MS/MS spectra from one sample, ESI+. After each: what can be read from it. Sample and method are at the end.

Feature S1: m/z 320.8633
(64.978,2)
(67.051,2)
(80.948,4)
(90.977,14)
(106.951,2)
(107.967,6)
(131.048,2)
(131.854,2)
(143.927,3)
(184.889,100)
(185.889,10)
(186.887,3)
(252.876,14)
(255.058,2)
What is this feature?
Likely inorganic or metal-containing ion. It comes off at 7.1 min.

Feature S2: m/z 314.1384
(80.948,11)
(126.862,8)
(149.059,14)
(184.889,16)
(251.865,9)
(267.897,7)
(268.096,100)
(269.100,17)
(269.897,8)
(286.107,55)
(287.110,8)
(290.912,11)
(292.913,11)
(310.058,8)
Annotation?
Likely Coumarin 314, CCOC(=O)c1cc2cc3c4c(c2oc1=O)CCCN4CCC3 (C18H19NO4, [M+H]+). Class: Coumarins and derivatives. A better scan would help confirm this. It comes off at 7.1 min.
Ranked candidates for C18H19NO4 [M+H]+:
0.89 Coumarin 314, CCOC(=O)c1cc2cc3c4c(c2oc1=O)CCCN4CCC3
0.11 something else
Fragment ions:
286.107 = C16H16NO4+
268.096 = C16H14NO3+
149.059 = C9H9O2+

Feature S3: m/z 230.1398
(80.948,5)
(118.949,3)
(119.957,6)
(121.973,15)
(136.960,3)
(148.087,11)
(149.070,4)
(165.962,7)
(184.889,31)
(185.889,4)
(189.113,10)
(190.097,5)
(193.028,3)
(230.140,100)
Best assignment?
Ion formula probably C12H16N5+. The call may need more than this one scan. It comes off at 7.1 min.

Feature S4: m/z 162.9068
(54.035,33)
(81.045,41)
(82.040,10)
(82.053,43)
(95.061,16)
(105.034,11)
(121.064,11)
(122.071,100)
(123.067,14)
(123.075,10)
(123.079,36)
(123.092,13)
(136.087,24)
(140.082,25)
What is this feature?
No formula scored well. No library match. It comes off at 7.1 min.

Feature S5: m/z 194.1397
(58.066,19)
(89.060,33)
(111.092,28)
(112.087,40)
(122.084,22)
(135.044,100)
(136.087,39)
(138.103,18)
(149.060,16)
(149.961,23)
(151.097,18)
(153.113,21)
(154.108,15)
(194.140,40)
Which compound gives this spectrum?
Ion C9H16N5+, likely [M+H]+ of C9H15N5; structure open. A better scan would help confirm this. It comes off at 7.2 min.
Fragment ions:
194.140 = precursor
154.108 = C6H12N5+
153.113 = C7H13N4+
151.097 = C7H11N4+
138.103 = C7H12N3+
136.087 = C7H10N3+
122.084 = C7H10N2+•
112.087 = C5H10N3+
111.092 = C6H11N2+
58.066 = C3H8N+

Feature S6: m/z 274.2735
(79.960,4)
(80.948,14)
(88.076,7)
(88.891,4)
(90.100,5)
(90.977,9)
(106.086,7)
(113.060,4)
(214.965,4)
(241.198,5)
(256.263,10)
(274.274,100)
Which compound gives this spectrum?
Composition C16H36NO2+; not identified further. It comes off at 7.1 min.

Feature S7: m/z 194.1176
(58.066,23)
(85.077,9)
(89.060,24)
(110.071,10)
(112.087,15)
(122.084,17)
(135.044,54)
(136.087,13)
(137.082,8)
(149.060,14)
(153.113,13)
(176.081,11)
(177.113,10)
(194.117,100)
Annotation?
Ion C11H16NO2+, likely [M+H]+ of C11H15NO2; structure open. It comes off at 7.2 min.

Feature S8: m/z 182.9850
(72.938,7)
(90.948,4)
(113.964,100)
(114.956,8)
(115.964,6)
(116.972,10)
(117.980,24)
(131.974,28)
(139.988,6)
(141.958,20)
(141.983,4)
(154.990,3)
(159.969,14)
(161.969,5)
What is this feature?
Likely inorganic or metal-containing ion. It comes off at 7.1 min.

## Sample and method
MS platform: Q Exactive
Study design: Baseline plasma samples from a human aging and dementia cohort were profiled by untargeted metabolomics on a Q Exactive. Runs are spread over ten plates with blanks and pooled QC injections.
Sample: run type: pooled QC
Dataset: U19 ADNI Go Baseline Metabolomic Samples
